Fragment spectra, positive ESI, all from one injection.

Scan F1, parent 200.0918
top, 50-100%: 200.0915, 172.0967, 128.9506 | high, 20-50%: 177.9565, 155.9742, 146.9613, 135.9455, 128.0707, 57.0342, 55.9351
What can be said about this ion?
Best ion formula, uncertain: C9H14NO4+. This spectrum alone may not be enough to confirm it. It comes off at 3.1 min.

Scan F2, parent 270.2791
top, 50-100%: 270.2789 [C17H36NO+ precursor] | high, 20-50%: 58.0658 [C3H8N+] | mid, 5-20%: 212.2372 [C14H30N+ loss of C3H6O], 102.0916 [C5H12NO+], 84.0812 [C5H10N+], 57.0705 [C4H9+] | low, 0-5%: 213.2405, 84.9601, 74.0967 [C4H12N+], 72.0814 [C4H10N+]
Identity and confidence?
Likely formula C17H36NO ([M]+, ion C17H36NO+). It comes off at 3.1 min.
Chance of each structure for C17H36NO [M]+: 27% dodecyl-[(E)-3-hydroxyprop-1-enyl]-dimethylazanium, CCCCCCCCCCCC[N+](C)(C)C=CCO | 10% dodecyl-dimethyl-(oxiran-2-ylmethyl)azanium, CCCCCCCCCCCC[N+](C)(C)CC1CO1 | 4% dodecyl-dimethyl-(2-oxopropyl)azanium, CCCCCCCCCCCC[N+](C)(C)CC(C)=O | 59% none of these

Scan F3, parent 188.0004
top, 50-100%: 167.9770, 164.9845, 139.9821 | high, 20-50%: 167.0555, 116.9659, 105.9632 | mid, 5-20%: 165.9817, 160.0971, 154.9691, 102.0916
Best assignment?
Reads as inorganic or metal-containing ion. It comes off at 3.2 min.

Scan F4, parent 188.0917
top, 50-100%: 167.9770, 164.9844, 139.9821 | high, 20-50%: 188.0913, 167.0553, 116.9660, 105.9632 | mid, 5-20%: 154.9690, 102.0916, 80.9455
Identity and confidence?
Best ion formula, uncertain: C8H14NO4+. This spectrum alone may not be enough to confirm it. Much of the strong signal is not assigned to this ion. It comes off at 3.2 min.

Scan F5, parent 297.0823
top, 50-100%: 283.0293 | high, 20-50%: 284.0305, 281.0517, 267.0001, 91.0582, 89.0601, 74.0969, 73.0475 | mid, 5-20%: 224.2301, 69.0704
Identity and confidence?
Fragments with one fitting formula: 89.0601 C4H9O2+, 74.0969 C4H12N+, 69.0704 C5H9+. It comes off at 3.2 min.

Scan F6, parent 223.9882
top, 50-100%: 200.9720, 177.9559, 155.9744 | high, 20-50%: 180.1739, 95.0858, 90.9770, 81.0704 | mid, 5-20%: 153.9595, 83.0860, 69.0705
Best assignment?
Reads as inorganic or metal-containing ion. It comes off at 3.3 min.

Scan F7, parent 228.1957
top, 50-100%: 217.8569, 109.1016 [C8H13+], 95.0860 [C7H11+], 81.0706 [C6H9+] | high, 20-50%: 175.1481 [C13H19+ loss of 2 H2O + NH3], 154.9817, 83.0861 [C6H11+], 69.0704 [C5H9+], 67.0548 [C5H7+], 55.0550 [C4H7+]
Identity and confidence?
Likely formula C13H25NO2 ([M+H]+, ion C13H26NO2+). It comes off at 3.7 min.

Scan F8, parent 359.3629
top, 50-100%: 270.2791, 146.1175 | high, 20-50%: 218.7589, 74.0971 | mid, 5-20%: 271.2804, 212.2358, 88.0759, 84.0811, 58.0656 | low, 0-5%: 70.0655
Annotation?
Candidate ion formulas, none certain: C21H47N2O2+ (50% of fragment height). If C21H47N2O2+: assigned ions: 270.2791 C17H36NO+, 146.1175 C7H16NO2+, 88.0759 C4H10NO+, 84.0811 C5H10N+, 74.0971 C4H12N+, 70.0655 C4H8N+, 58.0656 C3H8N+. It comes off at 3.8 min.

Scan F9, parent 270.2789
top, 50-100%: 270.2789 [C17H36NO+ precursor] | high, 20-50%: 58.0658 [C3H8N+] | mid, 5-20%: 212.2369 [C14H30N+ loss of C3H6O], 102.0917 [C5H12NO+], 84.0814 [C5H10N+] | low, 0-5%: 213.2404, 192.9108, 84.9602, 71.0860 [C5H11+], 57.0705 [C4H9+]
Best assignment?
Likely formula C17H36NO ([M]+, ion C17H36NO+). It comes off at 3.8 min.
Chance of each structure for C17H36NO [M]+: 27% dodecyl-[(E)-3-hydroxyprop-1-enyl]-dimethylazanium, CCCCCCCCCCCC[N+](C)(C)C=CCO | 10% dodecyl-dimethyl-(oxiran-2-ylmethyl)azanium, CCCCCCCCCCCC[N+](C)(C)CC1CO1 | 4% dodecyl-dimethyl-(2-oxopropyl)azanium, CCCCCCCCCCCC[N+](C)(C)CC(C)=O | 59% none of these

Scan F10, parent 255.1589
top, 50-100%: 195.1381 [C12H19O2+ loss of C2H4O2] | high, 20-50%: 140.0684, 109.1014 [C8H13+], 57.0706 [C4H9+] | mid, 5-20%: 196.1410, 167.1427 [C11H19O+ loss of C3H4O3], 151.1478 [C11H19+], 149.1324 [C11H17+], 139.0754 [C8H11O2+], 69.0706 [C5H9+]
Best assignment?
Likely formula C14H22O4 ([M+H]+, ion C14H23O4+). It comes off at 3.8 min.

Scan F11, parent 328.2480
top, 50-100%: 74.0971 [C4H12N+] | high, 20-50%: 98.9847 | mid, 5-20%: 226.8929, 224.2491, 75.1005, 73.0290 [C3H5O2+], 57.0707 [C4H9+] | low, 0-5%: 187.1104, 151.0260, 62.0361
What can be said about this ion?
Ion formula C18H34NO4+; adduct and structure open. A better scan would help confirm this. It comes off at 3.8 min.

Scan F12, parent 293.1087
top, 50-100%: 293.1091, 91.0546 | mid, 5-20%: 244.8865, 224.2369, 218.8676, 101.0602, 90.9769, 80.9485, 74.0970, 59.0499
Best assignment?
Fragments with one fitting formula: 91.0546 C7H7+, 74.0970 C4H12N+. It comes off at 3.9 min.

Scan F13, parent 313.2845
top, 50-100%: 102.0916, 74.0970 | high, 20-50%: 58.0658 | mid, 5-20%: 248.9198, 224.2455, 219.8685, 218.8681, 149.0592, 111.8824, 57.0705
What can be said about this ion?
Fragments with one fitting formula: 102.0916 C5H12NO+, 74.0970 C4H12N+. It comes off at 3.9 min.

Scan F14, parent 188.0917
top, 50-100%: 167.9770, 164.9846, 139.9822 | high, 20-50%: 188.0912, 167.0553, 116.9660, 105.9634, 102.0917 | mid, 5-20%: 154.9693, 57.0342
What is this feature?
Best ion formula, uncertain: C8H14NO4+. This spectrum alone may not be enough to confirm it. Much of the strong signal is not assigned to this ion. It comes off at 4.0 min.

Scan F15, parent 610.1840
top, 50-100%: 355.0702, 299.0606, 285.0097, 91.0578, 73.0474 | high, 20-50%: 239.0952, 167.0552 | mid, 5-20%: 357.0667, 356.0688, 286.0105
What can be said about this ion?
Reads as siloxane background ion. It comes off at 4.3 min.

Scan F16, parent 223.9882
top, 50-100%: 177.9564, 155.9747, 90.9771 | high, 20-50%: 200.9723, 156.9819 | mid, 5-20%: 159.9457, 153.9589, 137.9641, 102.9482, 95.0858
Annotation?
Reads as inorganic or metal-containing ion. It comes off at 4.5 min.

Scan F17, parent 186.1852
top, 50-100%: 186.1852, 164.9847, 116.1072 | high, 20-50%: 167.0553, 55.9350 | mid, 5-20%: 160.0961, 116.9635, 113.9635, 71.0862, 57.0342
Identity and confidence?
Likely formula C11H23NO ([M+H]+, ion C11H24NO+). It comes off at 4.6 min.

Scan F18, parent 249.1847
top, 50-100%: 249.1845 [C16H25O2+ precursor] | high, 20-50%: 216.8282, 179.1428 [C12H19O+ loss of C4H6O], 121.1013 [C9H13+], 59.0498 [C3H7O+] | mid, 5-20%: 231.1747 [C16H23O+ loss of H2O], 109.1016 [C8H13+], 95.0860 [C7H11+], 81.0704 [C6H9+], 71.0498 [C4H7O+]
Identity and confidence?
Likely formula C16H24O2 ([M+H]+, ion C16H25O2+). It comes off at 4.8 min.

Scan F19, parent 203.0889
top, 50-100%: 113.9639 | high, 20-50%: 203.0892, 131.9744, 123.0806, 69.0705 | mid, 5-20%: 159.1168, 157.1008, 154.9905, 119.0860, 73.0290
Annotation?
Fragments with one fitting formula: 119.0860 C9H11+. It comes off at 4.8 min.

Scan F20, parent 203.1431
top, 50-100%: 203.1429 [C14H19O+ precursor], 113.9640, 69.0705 [C5H9+] | high, 20-50%: 159.1166 [C12H15+ loss of C2H4O], 157.1014 [C12H13+ loss of C2H6O], 145.1011 [C11H13+ loss of C3H6O], 131.9745, 119.0856 [C9H11+ loss of C5H8O], 105.0701 [C8H9+ loss of C6H10O], 95.0497 [C6H7O+]
Annotation?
Ion formula C14H19O+; adduct and structure open. It comes off at 4.8 min.

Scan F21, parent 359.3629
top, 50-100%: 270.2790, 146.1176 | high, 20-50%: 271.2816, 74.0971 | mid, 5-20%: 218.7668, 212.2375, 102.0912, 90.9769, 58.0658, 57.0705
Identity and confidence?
Fragments with one fitting formula: 146.1176 C7H16NO2+, 102.0912 C5H12NO+. It comes off at 4.9 min.

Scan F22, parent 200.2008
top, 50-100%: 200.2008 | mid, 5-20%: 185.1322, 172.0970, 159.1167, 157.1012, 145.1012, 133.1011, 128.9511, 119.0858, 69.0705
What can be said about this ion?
Likely formula C12H25NO ([M+H]+, ion C12H26NO+). It comes off at 4.9 min.

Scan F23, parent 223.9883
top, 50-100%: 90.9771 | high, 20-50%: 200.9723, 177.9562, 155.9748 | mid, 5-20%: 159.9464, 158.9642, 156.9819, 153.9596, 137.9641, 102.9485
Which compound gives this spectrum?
Reads as inorganic or metal-containing ion. It comes off at 4.9 min.

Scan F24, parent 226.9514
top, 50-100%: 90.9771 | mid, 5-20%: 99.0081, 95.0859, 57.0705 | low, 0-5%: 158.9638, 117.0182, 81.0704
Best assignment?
Likely salt cluster ion: C3H3O6Na4+. It comes off at 4.9 min.

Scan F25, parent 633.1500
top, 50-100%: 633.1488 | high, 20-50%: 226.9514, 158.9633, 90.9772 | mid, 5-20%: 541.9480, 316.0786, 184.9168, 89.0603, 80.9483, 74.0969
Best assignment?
Fragments with one fitting formula: 89.0603 C4H9O2+, 74.0969 C4H12N+. It comes off at 5.0 min.

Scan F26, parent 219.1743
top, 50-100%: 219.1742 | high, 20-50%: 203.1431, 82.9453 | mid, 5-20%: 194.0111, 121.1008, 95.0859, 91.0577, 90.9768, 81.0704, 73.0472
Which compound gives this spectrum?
Ion formula C15H23O+; adduct and structure open. It comes off at 5.0 min.

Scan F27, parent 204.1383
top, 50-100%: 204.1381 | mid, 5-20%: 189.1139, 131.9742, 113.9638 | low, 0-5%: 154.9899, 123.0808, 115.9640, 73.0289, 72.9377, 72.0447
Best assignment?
Fragments with one fitting formula: 123.0808 C8H11O+, 72.0447 C3H6NO+. It comes off at 5.0 min.

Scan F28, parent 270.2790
top, 50-100%: 270.2790 [C17H36NO+ precursor] | high, 20-50%: 58.0658 [C3H8N+] | mid, 5-20%: 212.2372 [C14H30N+ loss of C3H6O], 102.0916 [C5H12NO+], 84.0812 [C5H10N+], 57.0705 [C4H9+] | low, 0-5%: 254.2473, 213.2404, 72.0812 [C4H10N+], 71.0862 [C5H11+]
Identity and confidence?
Likely formula C17H36NO ([M]+, ion C17H36NO+). It comes off at 5.0 min.
Chance of each structure for C17H36NO [M]+: 27% dodecyl-[(E)-3-hydroxyprop-1-enyl]-dimethylazanium, CCCCCCCCCCCC[N+](C)(C)C=CCO | 10% dodecyl-dimethyl-(oxiran-2-ylmethyl)azanium, CCCCCCCCCCCC[N+](C)(C)CC1CO1 | 4% dodecyl-dimethyl-(2-oxopropyl)azanium, CCCCCCCCCCCC[N+](C)(C)CC(C)=O | 59% none of these

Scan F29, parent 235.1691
top, 50-100%: 235.1691 [C15H23O2+ precursor] | high, 20-50%: 179.1066 [C11H15O2+ loss of C4H8], 57.0705 [C4H9+] | mid, 5-20%: 216.8236, 213.0111 | low, 0-5%: 180.1095, 123.0441 [C7H7O2+], 95.0859 [C7H11+], 90.9769, 81.0704 [C6H9+]
What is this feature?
[M+H]+ of C15H22O2, probably 3,5-Ditert-butyl-4-hydroxybenzaldehyde, CC(C)(C)c1cc(C=O)cc(C(C)(C)C)c1O. It comes off at 5.1 min.
Chance of each structure for C15H22O2 [M+H]+: 84% 3,5-Ditert-butyl-4-hydroxybenzaldehyde, CC(C)(C)c1cc(C=O)cc(C(C)(C)C)c1O | 6% 3,5-Di-tert-butylsalicylaldehyde, CC(C)(C)c1cc(C=O)c(O)c(C(C)(C)C)c1 | 10% none of these

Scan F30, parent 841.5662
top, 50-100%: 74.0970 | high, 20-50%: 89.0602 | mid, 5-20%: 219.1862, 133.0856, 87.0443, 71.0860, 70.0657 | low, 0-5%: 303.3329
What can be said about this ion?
Fragments with one fitting formula: 89.0602 C4H9O2+, 87.0443 C4H7O2+, 74.0970 C4H12N+, 71.0860 C5H11+, 70.0657 C4H8N+. It comes off at 5.1 min.

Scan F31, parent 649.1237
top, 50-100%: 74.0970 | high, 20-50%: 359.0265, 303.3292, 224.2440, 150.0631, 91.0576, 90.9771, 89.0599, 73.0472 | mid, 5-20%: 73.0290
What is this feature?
Fragments with one fitting formula: 89.0599 C4H9O2+, 74.0970 C4H12N+. It comes off at 5.1 min.

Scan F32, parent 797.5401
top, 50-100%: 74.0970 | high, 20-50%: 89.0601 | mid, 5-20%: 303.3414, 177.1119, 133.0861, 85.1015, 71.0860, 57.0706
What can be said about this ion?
Fragments with one fitting formula: 133.0861 C6H13O3+, 89.0601 C4H9O2+, 85.1015 C6H13+, 74.0970 C4H12N+, 71.0860 C5H11+. It comes off at 5.1 min.

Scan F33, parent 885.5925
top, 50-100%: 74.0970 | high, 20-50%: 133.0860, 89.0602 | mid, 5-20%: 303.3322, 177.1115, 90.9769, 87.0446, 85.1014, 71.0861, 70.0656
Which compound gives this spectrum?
Fragments with one fitting formula: 133.0860 C6H13O3+, 89.0602 C4H9O2+, 87.0446 C4H7O2+, 85.1014 C6H13+, 74.0970 C4H12N+, 71.0861 C5H11+, 70.0656 C4H8N+. It comes off at 5.1 min.

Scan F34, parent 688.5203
top, 50-100%: 89.0602 [C4H9O2+] | high, 20-50%: 133.0860 [C6H13O3+], 71.0862 [C5H11+], 57.0706 [C4H9+] | mid, 5-20%: 177.1127 [C8H17O4+], 117.0910 [C6H13O2+], 90.0634, 87.0444 [C4H7O2+], 85.1017 [C6H13+], 73.0654 [C4H9O+]
Which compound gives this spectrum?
Tentatively CCCCCCCCCCCCOCCOCCOCCOCCOCCOCCOCCOCCOCCOCCOCCO or a related isomer (C34H70O12, [M+NH4]+). Likely class: Organooxygen compounds. It comes off at 5.1 min.
Chance of each structure for C34H70O12 [M+NH4]+: 57% CCCCCCCCCCCCOCCOCCOCCOCCOCCOCCOCCOCCOCCOCCOCCO | 43% none of these

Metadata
Acquired on: Q Exactive HF
This injection: run type: blank
Study: Tuebingen Forest Soil Meta-Metabolome
Tags: Soil, Meta-Metabolome
MassIVE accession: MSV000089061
